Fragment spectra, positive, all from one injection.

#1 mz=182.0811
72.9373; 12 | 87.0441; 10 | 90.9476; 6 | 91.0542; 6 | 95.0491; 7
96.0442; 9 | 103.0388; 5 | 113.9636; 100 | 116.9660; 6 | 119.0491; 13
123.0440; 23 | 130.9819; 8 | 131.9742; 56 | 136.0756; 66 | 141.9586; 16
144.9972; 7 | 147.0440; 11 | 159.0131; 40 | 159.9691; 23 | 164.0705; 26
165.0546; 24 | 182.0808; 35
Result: Tentative composition C9H12NO3+. Much of the strong signal is not assigned to this ion. RT 0.4 min.

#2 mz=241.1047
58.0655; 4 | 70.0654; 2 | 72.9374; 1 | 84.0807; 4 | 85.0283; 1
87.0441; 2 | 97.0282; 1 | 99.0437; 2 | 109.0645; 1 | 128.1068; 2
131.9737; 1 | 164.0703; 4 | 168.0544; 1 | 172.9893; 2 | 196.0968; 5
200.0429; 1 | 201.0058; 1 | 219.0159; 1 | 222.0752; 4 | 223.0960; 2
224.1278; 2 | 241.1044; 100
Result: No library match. No formula scored well. Low-mass fragments fit 87.0441 C4H7O2+, 85.0283 C4H5O2+, 84.0807 C5H10N+, 70.0654 C4H8N+, 58.0655 C3H8N+. Commonly read as 84.0807 (lysine or pipecolate immonium), 70.0654 (proline immonium), though other structures fit. RT 0.4 min.

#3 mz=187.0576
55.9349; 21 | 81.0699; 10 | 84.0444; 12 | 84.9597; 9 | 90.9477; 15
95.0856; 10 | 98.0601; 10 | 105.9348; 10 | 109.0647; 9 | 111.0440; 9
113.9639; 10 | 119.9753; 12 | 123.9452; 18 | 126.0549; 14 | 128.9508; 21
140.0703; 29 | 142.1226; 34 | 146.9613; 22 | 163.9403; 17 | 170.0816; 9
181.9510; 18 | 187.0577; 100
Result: Tentative composition C6H12NaO5+. This spectrum alone may not be enough to confirm it. Much of the strong signal is not assigned to this ion. RT 0.4 min.

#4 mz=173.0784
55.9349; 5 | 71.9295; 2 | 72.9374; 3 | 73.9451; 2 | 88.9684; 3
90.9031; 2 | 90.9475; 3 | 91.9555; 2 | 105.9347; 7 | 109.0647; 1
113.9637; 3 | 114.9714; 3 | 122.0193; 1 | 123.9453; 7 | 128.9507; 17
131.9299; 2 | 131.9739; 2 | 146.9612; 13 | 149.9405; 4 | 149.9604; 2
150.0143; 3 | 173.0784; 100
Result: Tentative composition C6H14NaO4+. This scan alone may not settle the call. RT 0.4 min.

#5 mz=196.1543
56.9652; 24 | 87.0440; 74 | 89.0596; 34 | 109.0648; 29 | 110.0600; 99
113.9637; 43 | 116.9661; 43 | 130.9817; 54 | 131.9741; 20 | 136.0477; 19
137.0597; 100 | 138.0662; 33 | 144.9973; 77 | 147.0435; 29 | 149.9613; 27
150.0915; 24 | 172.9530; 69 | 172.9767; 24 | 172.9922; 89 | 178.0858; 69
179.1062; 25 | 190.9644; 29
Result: Tentative composition C8H22NO4+. This spectrum alone may not be enough to confirm it. Much of the strong signal is not assigned to this ion. RT 0.4 min.

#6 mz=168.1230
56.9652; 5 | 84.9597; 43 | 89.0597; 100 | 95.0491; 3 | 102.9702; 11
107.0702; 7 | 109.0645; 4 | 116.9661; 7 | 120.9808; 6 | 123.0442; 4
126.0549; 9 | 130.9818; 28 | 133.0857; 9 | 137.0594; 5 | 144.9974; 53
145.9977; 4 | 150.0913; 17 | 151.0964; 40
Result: [M+NH4]+ of C6H14O4; best candidate, uncertain: Triethylene glycol, OCCOCCOCCO. RT 0.4 min.

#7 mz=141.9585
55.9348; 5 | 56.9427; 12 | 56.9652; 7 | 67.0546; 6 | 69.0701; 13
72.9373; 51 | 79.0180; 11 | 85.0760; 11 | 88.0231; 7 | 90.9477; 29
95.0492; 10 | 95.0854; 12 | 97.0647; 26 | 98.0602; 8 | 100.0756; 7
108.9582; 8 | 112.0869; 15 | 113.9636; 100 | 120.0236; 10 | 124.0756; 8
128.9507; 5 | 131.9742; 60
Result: Likely inorganic or metal-containing ion. Confidence 0.80. RT 0.4 min.

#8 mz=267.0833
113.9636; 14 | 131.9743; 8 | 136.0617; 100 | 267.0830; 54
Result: Tentative composition C11H16NaO6+. Possibly formed in the source. Much of the strong signal is not assigned to this ion. RT 0.4 min.

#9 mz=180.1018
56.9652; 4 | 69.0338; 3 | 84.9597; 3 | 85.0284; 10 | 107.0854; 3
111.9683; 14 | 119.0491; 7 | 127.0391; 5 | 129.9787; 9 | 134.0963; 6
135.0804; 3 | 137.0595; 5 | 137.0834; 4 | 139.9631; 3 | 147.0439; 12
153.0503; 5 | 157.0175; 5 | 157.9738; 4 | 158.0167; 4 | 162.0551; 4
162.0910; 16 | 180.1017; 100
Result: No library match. No formula scored well. Mass differences fit H2O to 162.0910, CH3NO to 135.0804, CH2O2 to 134.0963. Low-mass fragments fit 135.0804 C9H11O+, 134.0963 C9H12N+, 107.0854 C8H11+, 85.0284 C4H5O2+, 69.0338 C4H5O+. RT 0.4 min.

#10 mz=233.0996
55.9347; 6 | 72.9374; 6 | 90.9478; 12 | 125.9611; 3 | 136.9532; 7
160.9529; 7 | 171.9815; 15 | 173.0121; 13 | 189.9921; 5 | 191.0229; 9
215.0891; 100 [C8H16NaO5+] | 233.0994; 87 [precursor]
Result: Tentative composition C8H18NaO6+. This scan alone may not settle the call. Confidence 0.76. RT 0.4 min.

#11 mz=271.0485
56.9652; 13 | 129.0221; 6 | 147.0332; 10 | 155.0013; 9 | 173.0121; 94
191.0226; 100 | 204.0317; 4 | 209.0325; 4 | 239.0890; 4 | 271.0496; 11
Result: Likely metal adduct ion. Confidence 0.67. RT 0.4 min.

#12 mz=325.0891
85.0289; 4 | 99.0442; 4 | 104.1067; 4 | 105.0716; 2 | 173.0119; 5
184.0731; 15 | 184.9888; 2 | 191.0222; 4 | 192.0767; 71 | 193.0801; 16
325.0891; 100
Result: Tentative composition C13H18NaO8+. This scan alone may not settle the call. RT 0.4 min.

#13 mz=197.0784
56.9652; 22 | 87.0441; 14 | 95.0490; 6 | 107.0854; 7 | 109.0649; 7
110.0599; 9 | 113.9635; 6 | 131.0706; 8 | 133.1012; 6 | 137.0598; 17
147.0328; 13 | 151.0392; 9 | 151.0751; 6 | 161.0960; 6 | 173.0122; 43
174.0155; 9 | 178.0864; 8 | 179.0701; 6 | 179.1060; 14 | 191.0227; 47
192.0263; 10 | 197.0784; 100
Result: Ion formula C8H14NaO4+; adduct and structure open. This ion alone may not settle the call. RT 0.5 min.

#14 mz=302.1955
84.0807; 3 | 85.0648; 8 [C5H9O+] | 99.0442; 3 | 100.1118; 6 [C6H14N+] | 102.0915; 12 [C5H12NO+]
123.1164; 3 | 145.0495; 22 [C6H9O4+ (piece *CCOC(=O)CCC(=O)O)] | 162.0763; 30 [C6H12NO4+] | 173.0123; 8 | 191.0227; 8
202.1074; 85 [C9H16NO4+] | 203.1099; 3 | 302.1953; 100 [precursor]
Result: [M+H]+ of C15H27NO5, probably CC1(C)CC(O)CC(C)(C)N1CCOC(=O)CCC(=O)O. Confidence 0.72. RT 0.5 min.
Possible structures for C15H27NO5 [M+H]+ (probability): CC1(C)CC(O)CC(C)(C)N1CCOC(=O)CCC(=O)O, p=72% | none of these, p=28%

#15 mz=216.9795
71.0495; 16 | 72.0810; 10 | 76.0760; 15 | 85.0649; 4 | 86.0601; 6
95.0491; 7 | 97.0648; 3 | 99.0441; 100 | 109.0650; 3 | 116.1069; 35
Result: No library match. No formula scored well. RT 0.5 min.

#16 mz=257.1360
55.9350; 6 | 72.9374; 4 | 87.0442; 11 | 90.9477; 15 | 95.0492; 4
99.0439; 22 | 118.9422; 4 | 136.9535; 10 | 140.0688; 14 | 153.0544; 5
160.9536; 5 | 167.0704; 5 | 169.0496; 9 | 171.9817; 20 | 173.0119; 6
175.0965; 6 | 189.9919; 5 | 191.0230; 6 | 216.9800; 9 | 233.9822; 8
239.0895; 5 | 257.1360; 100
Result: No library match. No formula scored well. Low-mass fragments fit 87.0442 C4H7O2+. RT 0.5 min.

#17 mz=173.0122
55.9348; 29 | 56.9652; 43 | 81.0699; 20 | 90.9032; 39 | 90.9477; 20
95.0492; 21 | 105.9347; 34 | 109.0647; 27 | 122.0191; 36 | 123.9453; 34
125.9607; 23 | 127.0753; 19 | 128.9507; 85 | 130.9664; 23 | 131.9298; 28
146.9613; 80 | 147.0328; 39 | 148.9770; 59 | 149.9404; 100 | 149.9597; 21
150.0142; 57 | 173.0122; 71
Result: Likely inorganic or metal-containing ion. Confidence 0.65. RT 0.5 min.

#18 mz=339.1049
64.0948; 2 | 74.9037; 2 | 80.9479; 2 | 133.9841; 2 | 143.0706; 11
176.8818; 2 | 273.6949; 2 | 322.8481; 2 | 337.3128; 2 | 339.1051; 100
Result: Ion C14H20NaO8+, likely [M+Na]+ of C14H20O8; structure open. RT 0.5 min.

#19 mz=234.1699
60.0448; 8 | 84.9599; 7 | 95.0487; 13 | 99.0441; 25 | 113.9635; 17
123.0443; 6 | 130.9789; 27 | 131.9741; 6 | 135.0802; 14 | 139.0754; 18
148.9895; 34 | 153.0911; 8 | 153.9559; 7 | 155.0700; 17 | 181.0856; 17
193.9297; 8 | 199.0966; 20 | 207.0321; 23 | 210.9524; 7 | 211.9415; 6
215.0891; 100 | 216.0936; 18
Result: Ion C11H24NO4+, likely [M+NH4]+ of C11H20O4; structure open. Much of the strong signal is not assigned to this ion. RT 0.5 min.

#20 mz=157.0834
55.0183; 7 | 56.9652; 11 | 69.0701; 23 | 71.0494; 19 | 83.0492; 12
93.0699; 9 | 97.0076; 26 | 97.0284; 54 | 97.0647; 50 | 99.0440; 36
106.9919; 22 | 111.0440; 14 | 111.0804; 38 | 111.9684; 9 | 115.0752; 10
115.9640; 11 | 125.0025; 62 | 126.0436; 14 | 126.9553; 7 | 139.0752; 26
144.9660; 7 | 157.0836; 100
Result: Tentative composition C6H14NaO3+. RT 0.5 min.

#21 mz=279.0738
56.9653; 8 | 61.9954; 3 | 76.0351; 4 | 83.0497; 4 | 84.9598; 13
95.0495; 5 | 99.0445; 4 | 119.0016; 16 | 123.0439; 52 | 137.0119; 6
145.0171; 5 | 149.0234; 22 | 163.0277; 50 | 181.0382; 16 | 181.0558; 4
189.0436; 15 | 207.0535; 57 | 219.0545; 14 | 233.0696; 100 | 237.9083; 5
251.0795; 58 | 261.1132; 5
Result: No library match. No formula scored well. Mass differences fit CO to 251.0795, CH2O2 to 233.0696. Low-mass fragments fit 95.0495 C6H7O+. RT 0.5 min.

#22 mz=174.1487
56.9652; 5 | 69.0701; 4 [C5H9+] | 71.0495; 5 [C4H7O+] | 74.0603; 61 [C3H8NO+] | 87.0440; 8 [C4H7O2+]
97.0647; 11 [C6H9O+] | 99.0440; 12 | 99.0803; 5 [C6H11O+] | 109.0649; 4 | 111.0805; 8 [C7H11O+]
115.0753; 8 [C6H11O2+] | 118.0863; 8 [C5H12NO2+] | 122.0193; 4 | 123.1167; 7 | 127.0753; 7
133.9267; 4 | 139.0754; 9 | 150.0143; 6 | 151.9377; 16 | 155.0702; 4
157.0868; 4 | 174.1489; 100 [precursor]
Result: [M+H]+ of C9H19NO2; best candidate, uncertain: CC1(C)CC(O)CC(C)(C)N1O. Confidence 0.53. RT 0.5 min.
Possible structures for C9H19NO2 [M+H]+ (probability): CC1(C)CC(O)CC(C)(C)N1O, p=53% | 3,3,7,7-tetramethyloxazepan-5-ol, CC1(C)CC(O)CC(C)(C)ON1, p=3% | none of these, p=44%

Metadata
MS platform: Q Exactive
Sample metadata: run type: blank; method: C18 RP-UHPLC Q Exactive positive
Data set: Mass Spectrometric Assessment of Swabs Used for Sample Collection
